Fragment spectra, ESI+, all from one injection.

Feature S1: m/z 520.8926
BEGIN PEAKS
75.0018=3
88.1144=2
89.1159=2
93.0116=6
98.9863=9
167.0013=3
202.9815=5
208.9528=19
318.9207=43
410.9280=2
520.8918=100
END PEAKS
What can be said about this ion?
Likely inorganic or metal-containing ion. Estimated probability 0.80. It comes off at 0.9 min.

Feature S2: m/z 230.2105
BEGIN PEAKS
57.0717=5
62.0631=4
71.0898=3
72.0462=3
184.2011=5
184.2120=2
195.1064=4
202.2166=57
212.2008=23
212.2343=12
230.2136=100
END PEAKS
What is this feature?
Losses from the precursor: H2O to 212.2008, CO to 202.2166. Formula candidates: C13H28NO2+, score 0.75. If right, neutral C13H27NO2, [M+H]+. Assuming C13H28NO2+: peaks explained: 212.2008 C13H26NO+, 202.2166 C12H28NO+. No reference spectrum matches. It comes off at 0.8 min.

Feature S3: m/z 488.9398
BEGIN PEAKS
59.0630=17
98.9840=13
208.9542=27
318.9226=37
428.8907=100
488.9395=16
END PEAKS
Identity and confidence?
Likely inorganic or metal-containing ion. Estimated probability 0.80. It comes off at 0.8 min.

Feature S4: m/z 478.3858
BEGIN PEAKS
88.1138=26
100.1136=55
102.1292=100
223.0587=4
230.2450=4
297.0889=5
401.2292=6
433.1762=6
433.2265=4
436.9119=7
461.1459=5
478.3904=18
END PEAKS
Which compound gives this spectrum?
Low-mass fragments fit 102.1292 C6H16N+, 100.1136 C6H14N+. Formula candidates: C29H52NO4+, score 0.17. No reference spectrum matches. It comes off at 0.9 min.

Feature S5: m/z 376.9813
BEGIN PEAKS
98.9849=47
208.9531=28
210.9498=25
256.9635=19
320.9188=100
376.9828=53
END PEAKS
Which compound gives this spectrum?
Likely inorganic or metal-containing ion. Estimated probability 0.80. It comes off at 0.8 min.

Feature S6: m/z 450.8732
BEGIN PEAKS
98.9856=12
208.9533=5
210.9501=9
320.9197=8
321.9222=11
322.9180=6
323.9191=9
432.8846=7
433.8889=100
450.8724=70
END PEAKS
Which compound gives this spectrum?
Ion formula C9H15Cl6NaO4P+; adduct and structure open. Another ion of the same compound would help confirm this. Some main peaks are unassigned, so the spectrum may be mixed. It comes off at 0.7 min.

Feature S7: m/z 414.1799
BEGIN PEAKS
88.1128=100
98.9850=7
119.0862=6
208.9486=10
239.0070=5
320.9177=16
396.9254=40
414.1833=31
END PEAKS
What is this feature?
Low-mass fragments fit 119.0862 C9H11+, 88.1128 C5H14N+. No formula scored well. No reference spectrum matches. It comes off at 0.8 min.

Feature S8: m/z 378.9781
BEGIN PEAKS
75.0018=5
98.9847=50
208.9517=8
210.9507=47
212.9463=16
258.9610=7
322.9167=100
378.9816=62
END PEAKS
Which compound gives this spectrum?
Likely inorganic or metal-containing ion. Estimated probability 0.80. It comes off at 0.9 min.

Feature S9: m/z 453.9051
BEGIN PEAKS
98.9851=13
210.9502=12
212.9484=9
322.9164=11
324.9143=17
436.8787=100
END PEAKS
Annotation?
Likely inorganic or metal-containing ion. Estimated probability 0.80. It comes off at 0.7 min.

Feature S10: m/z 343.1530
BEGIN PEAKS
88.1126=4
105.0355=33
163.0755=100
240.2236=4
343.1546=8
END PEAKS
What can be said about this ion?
Tentatively Di(propylene glycol) dibenzoate, CC(COCC(C)OC(=O)c1ccccc1)OC(=O)c1ccccc1 (C20H22O5, [M+H]+). Class: Benzene and substituted derivatives. This scan alone may not settle the call. Estimated probability 0.60. It comes off at 0.9 min.
Assigned peaks: m/z 163.0755 C10H11O2+; m/z 343.1546 C20H23O5+ (precursor)
Possible structures for C20H22O5 [M+H]+ (probability): Di(propylene glycol) dibenzoate, CC(COCC(C)OC(=O)c1ccccc1)OC(=O)c1ccccc1, p=60%; 2-(2-benzoyloxypropoxy)propyl benzoate, CC(COC(=O)c1ccccc1)OCC(C)OC(=O)c1ccccc1, p=7%; 3-(3-benzoyloxypropoxy)propyl benzoate, O=C(OCCCOCCCOC(=O)c1ccccc1)c1ccccc1, p=6%; 2-(1-benzoyloxypropan-2-yloxy)propyl benzoate, CC(COC(=O)c1ccccc1)OC(C)COC(=O)c1ccccc1, p=6%; something else, p=21%

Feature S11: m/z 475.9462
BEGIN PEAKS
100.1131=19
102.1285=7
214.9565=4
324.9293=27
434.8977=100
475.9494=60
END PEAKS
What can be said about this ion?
Likely inorganic or metal-containing ion. Estimated probability 0.80. It comes off at 0.8 min.

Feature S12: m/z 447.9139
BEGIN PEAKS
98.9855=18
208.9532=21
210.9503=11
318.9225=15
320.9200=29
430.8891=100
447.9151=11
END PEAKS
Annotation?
Ion formula probably C9H19Cl6NO4P+. The selected precursor is its M+2 isotope peak. It comes off at 0.9 min.

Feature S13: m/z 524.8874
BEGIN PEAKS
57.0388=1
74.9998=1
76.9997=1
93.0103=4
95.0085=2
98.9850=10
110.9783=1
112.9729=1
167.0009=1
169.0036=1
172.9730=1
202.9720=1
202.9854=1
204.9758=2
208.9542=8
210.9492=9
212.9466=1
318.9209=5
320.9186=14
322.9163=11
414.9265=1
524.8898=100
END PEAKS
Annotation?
Likely inorganic or metal-containing ion. Estimated probability 0.80. It comes off at 0.9 min.

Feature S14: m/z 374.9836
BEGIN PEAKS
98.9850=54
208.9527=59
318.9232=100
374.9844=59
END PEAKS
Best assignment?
Likely inorganic or metal-containing ion. Estimated probability 0.80. It comes off at 0.8 min.

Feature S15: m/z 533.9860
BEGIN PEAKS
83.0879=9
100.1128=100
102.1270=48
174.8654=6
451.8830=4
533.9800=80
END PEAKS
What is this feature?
Low-mass fragments fit 102.1270 C6H16N+, 100.1128 C6H14N+. No formula scored well. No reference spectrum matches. It comes off at 0.8 min.

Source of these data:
Run details: material: lipid standards; run type: standard
Project: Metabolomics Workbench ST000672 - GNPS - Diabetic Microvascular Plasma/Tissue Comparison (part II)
